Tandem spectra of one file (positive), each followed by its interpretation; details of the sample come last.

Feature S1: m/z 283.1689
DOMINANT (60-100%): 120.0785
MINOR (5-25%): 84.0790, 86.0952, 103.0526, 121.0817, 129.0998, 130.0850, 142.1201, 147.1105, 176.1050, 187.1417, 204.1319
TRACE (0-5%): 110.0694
Low-mass fragments fit 103.0526 C8H7+, 86.0952 C5H12N+. Eluted at 3.0 min.

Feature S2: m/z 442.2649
DOMINANT (60-100%): 120.0784, 156.0737, 229.1526 [C11H21N2O3+]
MAJOR (25-60%): 102.0532 [C4H8NO2+], 110.0689 [C5H8N3+], 173.0893 [C7H13N2O3+], 186.1213 [C8H16N3O2+], 212.1012 [C9H14N3O3+], 215.1363 [C10H19N2O3+]
MINOR (5-25%): 70.0649 [C4H8N+], 86.0951 [C5H12N+], 121.0817, 127.0838, 136.0727, 141.0988, 155.0792 [C7H11N2O2+], 167.0827 [C13H11+], 169.0949 [C8H13N2O2+], 184.1050 [C8H14N3O2+], 201.0838 [C8H13N2O4+], 319.1372, 433.1829
Ion formula probably C25H36N3O4+. This scan alone may not settle the call. Estimated probability 0.64. Eluted at 3.0 min.

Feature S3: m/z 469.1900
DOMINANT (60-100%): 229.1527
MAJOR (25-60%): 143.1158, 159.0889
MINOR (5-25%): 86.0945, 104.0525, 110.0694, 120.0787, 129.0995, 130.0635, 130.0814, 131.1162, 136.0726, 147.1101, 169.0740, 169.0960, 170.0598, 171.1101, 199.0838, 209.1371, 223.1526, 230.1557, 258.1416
Low-mass fragments fit 130.0635 C9H8N+, 86.0945 C5H12N+. Eluted at 3.0 min.

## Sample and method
Sample origin: Mus musculus
Acquired on: impact
Study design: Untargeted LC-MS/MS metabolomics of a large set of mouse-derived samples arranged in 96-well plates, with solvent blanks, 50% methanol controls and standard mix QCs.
Method: C18 RP-UHPLC, Bruker Maxis Impact, positive mode LC-MS/MS
Accession: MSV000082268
